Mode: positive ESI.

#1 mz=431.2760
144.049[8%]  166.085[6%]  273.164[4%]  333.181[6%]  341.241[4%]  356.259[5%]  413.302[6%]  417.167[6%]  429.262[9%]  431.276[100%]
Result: Best ion formula, uncertain: C24H40NaO5+. A better scan would help confirm this. It comes off at 4.7 min.

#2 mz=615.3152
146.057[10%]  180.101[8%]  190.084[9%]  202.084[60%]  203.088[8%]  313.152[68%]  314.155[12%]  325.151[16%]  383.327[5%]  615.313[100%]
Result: [M+Na]+ of C33H44N4O6, probably Urobilinogen, CCC1=C(C)C(Cc2[nH]c(Cc3[nH]c(CC4NC(=O)C(C)=C4CC)c(C)c3CCC(=O)O)c(CCC(=O)O)c2C)NC1=O. Class: Tetrapyrroles and derivatives. It comes off at 5.4 min.
Peaks:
  146.057 = C7H9NNaO+
  180.101 = C10H14NO2+
  190.084 = C9H13NNaO2+
  202.084 = C10H13NNaO2+
  615.313 = C33H44N4NaO6+ precursor
Chance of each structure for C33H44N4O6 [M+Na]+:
  Urobilinogen, CCC1=C(C)C(Cc2[nH]c(Cc3[nH]c(CC4NC(=O)C(C)=C4CC)c(C)c3CCC(=O)O)c(CCC(=O)O)c2C)NC1=O: 70%
  CCC1=C(C)C(Cc2[nH]c(Cc3[nH]c(CC4NC(=O)C(CC)=C4C)c(C)c3CCC(=O)O)c(CCC(=O)O)c2C)NC1=O: 8%
  something else: 22%

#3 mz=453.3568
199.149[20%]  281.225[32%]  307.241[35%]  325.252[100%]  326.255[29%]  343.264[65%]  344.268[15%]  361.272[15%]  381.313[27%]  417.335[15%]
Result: Composition C27H49O5+; not identified further. Much of the strong signal is not assigned to this ion. It comes off at 5.3 min.

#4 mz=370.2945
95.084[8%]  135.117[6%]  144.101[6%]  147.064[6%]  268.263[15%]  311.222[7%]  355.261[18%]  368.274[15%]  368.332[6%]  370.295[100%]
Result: Best ion formula, uncertain: C21H40NO4+. A better scan would help confirm this. It comes off at 5.8 min.

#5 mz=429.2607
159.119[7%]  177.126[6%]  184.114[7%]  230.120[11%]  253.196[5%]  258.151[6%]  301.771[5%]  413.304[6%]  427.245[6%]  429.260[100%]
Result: Best ion formula, uncertain: C24H38NaO5+. A better scan would help confirm this. It comes off at 5.0 min.

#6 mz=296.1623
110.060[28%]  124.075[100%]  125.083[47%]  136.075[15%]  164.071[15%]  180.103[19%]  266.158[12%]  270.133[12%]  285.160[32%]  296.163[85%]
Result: Not annotated. It comes off at 4.3 min.

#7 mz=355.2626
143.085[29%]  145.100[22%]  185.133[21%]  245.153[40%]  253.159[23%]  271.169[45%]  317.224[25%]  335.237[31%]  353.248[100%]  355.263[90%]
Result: Composition C24H35O2+; not identified further. Class: Steroids and steroid derivatives. It comes off at 4.9 min.
Peaks:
  143.085 = C11H11+
  145.100 = C11H13+
  185.133 = C14H17+
  245.153 = C16H21O2+
  253.159 = C18H21O+
  271.169 = C18H23O2+ (loss of C6H12)
  355.263 = C24H35O2+ precursor

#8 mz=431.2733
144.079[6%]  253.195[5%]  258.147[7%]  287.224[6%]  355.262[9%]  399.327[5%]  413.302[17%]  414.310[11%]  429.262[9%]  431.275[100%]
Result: No annotation. It comes off at 5.2 min.

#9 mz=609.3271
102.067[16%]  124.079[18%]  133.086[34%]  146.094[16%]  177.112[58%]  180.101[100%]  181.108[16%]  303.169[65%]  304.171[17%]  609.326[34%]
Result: C33H45N4O7+; most likely C33H44N4O7 as [M+H]+. No structure assigned. It comes off at 4.6 min.
Peaks:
  102.067 = C3H8N3O+
  180.101 = C10H14NO2+
  181.108 = C8H13N4O+
  303.169 = C17H23N2O3+
  609.326 = C33H45N4O7+ precursor

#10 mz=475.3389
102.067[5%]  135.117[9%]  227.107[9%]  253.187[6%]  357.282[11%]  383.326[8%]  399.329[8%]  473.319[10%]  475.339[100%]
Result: Composition C27H48NaO5+; not identified further. Another ion of the same compound would help confirm this. It comes off at 5.3 min.

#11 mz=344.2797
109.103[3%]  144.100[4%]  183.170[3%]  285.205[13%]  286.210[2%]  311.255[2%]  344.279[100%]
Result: Composition C19H38NO4+; not identified further. A better scan would help confirm this. It comes off at 5.5 min.

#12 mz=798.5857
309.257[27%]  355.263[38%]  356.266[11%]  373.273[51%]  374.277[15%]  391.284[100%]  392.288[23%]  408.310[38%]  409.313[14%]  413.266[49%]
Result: Best ion formula, uncertain: C48H80NO8+. Another ion of the same compound would help confirm this. It comes off at 5.6 min.
Peaks:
  309.257 = C23H33+
  355.263 = C24H35O2+
  373.273 = C24H37O3+
  391.284 = C24H39O4+
  408.310 = C24H42NO4+
  413.266 = C26H37O4+

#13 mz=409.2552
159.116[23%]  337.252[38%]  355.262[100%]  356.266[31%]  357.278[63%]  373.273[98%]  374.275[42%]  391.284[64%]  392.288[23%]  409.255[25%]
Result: Best ion formula, uncertain: C21H38NaO6+. Another ion of the same compound would help confirm this. Much of the strong signal is not assigned to this ion. It comes off at 5.6 min.

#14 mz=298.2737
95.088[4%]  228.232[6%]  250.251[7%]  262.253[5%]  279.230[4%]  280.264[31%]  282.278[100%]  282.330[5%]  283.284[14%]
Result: C18H36NO2+; most likely C18H35NO2 as [M+H]+. No structure assigned. It comes off at 5.6 min.

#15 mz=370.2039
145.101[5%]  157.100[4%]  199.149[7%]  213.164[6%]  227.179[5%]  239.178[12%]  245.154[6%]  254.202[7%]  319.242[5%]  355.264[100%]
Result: Best ion formula, uncertain: C19H32NO4S+. A better scan would help confirm this. Much of the strong signal is not assigned to this ion. It comes off at 5.2 min.

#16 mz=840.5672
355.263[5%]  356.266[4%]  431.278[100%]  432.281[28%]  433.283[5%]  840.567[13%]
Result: Best ion formula, uncertain: C48H80NaO10+. What was isolated is the M+1 isotope of that ion. It comes off at 5.2 min.

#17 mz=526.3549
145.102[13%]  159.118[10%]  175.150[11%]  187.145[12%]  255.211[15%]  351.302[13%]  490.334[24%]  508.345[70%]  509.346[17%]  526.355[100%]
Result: C29H52NO5S+; most likely C29H51NO5S as [M+H]+. No structure assigned. It comes off at 5.0 min.
Peaks:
  145.102 = C11H13+
  255.211 = C19H27+
  351.302 = C26H39+
  490.334 = C29H48NO3S+ (loss of 2 H2O)
  508.345 = C29H50NO4S+ (loss of H2O)
  526.355 = C29H52NO5S+ precursor

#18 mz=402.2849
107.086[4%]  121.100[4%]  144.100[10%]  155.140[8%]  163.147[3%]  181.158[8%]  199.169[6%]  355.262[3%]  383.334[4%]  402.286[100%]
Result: Best ion formula, uncertain: C21H40NO6+. A better scan would help confirm this. It comes off at 4.7 min.

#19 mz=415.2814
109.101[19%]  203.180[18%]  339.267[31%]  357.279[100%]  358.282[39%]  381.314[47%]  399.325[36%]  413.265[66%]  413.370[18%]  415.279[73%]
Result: [M+Na]+ of C24H40O4; a weak lead is Deoxycholic acid, CC(CCC(=O)O)C1CCC2C3CCC4CC(O)CCC4(C)C3CC(O)C12C or something close to it. Class: Steroids and steroid derivatives. It comes off at 5.6 min.
Peaks:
  109.101 = C8H13+
  203.180 = C15H23+
  357.279 = C24H37O2+ (loss of H3NaO2)
  415.279 = C24H40NaO4+ precursor
Chance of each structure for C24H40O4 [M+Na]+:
  Deoxycholic acid, CC(CCC(=O)O)C1CCC2C3CCC4CC(O)CCC4(C)C3CC(O)C12C: 28%
  ChenoDeoxyCholic acid, CC(CCC(=O)O)C1CCC2C3C(O)CC4CC(O)CCC4(C)C3CCC12C: 4%
  something else: 68%

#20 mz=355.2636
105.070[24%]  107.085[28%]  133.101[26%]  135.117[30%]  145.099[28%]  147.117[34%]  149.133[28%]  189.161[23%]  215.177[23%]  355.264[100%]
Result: Best ion formula, uncertain: C24H35O2+. Class: Steroids and steroid derivatives. Possibly formed in the source. It comes off at 5.5 min.
Peaks:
  105.070 = C8H9+
  107.085 = C8H11+
  133.101 = C10H13+
  135.117 = C10H15+
  147.117 = C11H15+
  149.133 = C11H17+
  355.264 = C24H35O2+ precursor

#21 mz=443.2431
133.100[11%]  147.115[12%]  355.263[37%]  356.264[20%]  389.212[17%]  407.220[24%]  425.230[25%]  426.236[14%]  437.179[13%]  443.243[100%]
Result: Composition C26H35O6+; not identified further. It comes off at 5.2 min.

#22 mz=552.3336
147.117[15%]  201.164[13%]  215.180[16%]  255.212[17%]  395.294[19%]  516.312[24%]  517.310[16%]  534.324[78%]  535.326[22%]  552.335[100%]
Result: Best ion formula, uncertain: C34H42N5O2+. It comes off at 5.1 min.
Peaks:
  147.117 = C11H15+
  201.164 = C15H21+
  215.180 = C16H23+
  255.212 = C19H27+
  516.312 = C34H38N5+ (loss of 2 H2O)
  534.324 = C34H40N5O+ (loss of H2O)
  552.335 = C34H42N5O2+ precursor

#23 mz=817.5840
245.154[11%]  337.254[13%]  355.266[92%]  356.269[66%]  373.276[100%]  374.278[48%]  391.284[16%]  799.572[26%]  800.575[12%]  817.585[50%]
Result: Composition C48H81O10+; not identified further. It comes off at 5.2 min.

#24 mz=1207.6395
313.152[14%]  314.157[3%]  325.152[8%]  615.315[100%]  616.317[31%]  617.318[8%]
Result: Composition C66H88N8NaO12+; not identified further. Much of the strong signal is not assigned to this ion. It comes off at 5.4 min.

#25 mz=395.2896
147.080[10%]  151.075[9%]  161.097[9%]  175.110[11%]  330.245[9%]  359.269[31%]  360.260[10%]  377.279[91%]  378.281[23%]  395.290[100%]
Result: Best ion formula, uncertain: C22H39N2O4+. Another ion of the same compound would help confirm this. It comes off at 4.8 min.
Peaks:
  147.080 = C10H11O+
  151.075 = C9H11O2+
  161.097 = C11H13O+
  359.269 = C22H35N2O2+ (loss of 2 H2O)
  377.279 = C22H37N2O3+ (loss of H2O)
  395.290 = C22H39N2O4+ precursor

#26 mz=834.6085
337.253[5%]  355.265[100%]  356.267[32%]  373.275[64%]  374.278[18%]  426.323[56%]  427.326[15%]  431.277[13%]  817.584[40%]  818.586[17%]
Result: Composition C48H84NO10+; not identified further. Class: Steroids and steroid derivatives. It comes off at 5.2 min.
Peaks:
  337.253 = C24H33O+
  373.275 = C24H37O3+
  426.323 = C24H44NO5+
  431.277 = C26H39O5+
  817.584 = C48H81O10+ (loss of NH3)

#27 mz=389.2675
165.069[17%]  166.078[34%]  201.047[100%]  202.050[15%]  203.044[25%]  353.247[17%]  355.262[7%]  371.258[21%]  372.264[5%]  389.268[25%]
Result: Composition C24H37O4+; not identified further. A better scan would help confirm this. Much of the strong signal is not assigned to this ion. It comes off at 4.7 min.

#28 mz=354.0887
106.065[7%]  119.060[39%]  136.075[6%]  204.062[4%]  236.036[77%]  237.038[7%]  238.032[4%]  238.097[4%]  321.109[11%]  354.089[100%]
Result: [M+H]+ of C16H14F3N3OS, probably Cc1c(OCC(F)(F)F)ccnc1CSc1nc2ccccc2[nH]1. Class: Benzimidazoles. It comes off at 4.4 min.
Peaks:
  106.065 = C7H8N+
  119.060 = C7H7N2+
  136.075 = C8H10NO+
  236.036 = C9H9F3NOS+
  238.097 = C14H12N3O+
  321.109 = C16H14F3N3O+•
  354.089 = C16H15F3N3OS+ precursor
Chance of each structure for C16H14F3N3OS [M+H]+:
  Cc1c(OCC(F)(F)F)ccnc1CSc1nc2ccccc2[nH]1: 81%
  something else: 19%

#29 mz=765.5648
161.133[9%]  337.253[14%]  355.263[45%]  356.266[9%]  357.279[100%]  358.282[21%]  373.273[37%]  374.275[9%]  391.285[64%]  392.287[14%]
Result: Best ion formula, uncertain: C48H77O7+. It comes off at 5.5 min.
Peaks:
  161.133 = C12H17+
  337.253 = C24H33O+
  355.263 = C24H35O2+
  357.279 = C24H37O2+
  373.273 = C24H37O3+
  391.285 = C24H39O4+

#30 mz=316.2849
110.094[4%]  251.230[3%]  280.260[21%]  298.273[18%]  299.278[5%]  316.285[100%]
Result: C18H38NO3+; most likely C18H37NO3 as [M+H]+. No structure assigned. It comes off at 5.5 min.

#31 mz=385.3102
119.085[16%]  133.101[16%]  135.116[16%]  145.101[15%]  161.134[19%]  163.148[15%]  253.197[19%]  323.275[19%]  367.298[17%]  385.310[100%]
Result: Composition C26H41O2+; not identified further. It comes off at 5.1 min.
Peaks:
  119.085 = C9H11+
  133.101 = C10H13+
  135.116 = C10H15+
  145.101 = C11H13+
  163.148 = C12H19+
  367.298 = C26H39O+ (loss of H2O)
  385.310 = C26H41O2+ precursor

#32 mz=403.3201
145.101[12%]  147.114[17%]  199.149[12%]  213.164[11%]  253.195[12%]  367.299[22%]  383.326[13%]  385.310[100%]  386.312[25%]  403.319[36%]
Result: Composition C26H43O3+; not identified further. A better scan would help confirm this. It comes off at 5.0 min.
Peaks:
  145.101 = C11H13+
  199.149 = C15H19+
  213.164 = C16H21+
  367.299 = C26H39O+ (loss of 2 H2O)
  385.310 = C26H41O2+ (loss of H2O)
  403.319 = C26H43O3+ precursor
Chance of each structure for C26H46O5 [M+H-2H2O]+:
  CC(CCC(O)CCO)C1CCC2C3C(O)CC4CC(O)CCC4(C)C3CC(O)C12C: 14%
  something else: 86%

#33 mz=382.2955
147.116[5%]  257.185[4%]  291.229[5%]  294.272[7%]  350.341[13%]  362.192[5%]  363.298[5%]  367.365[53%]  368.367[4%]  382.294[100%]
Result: Best ion formula, uncertain: C22H40NO4+. A better scan would help confirm this. It comes off at 5.5 min.

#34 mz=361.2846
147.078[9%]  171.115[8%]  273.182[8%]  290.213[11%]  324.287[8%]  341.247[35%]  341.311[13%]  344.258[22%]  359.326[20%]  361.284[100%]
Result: Losses from the precursor: NH3 to 344.258. It comes off at 4.9 min.

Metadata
Source: Homo sapiens
Instrument: maXis
Study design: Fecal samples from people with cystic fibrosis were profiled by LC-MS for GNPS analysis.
Material: feces
Clinical group: cystic fibrosis
Dataset: CF Fecal study
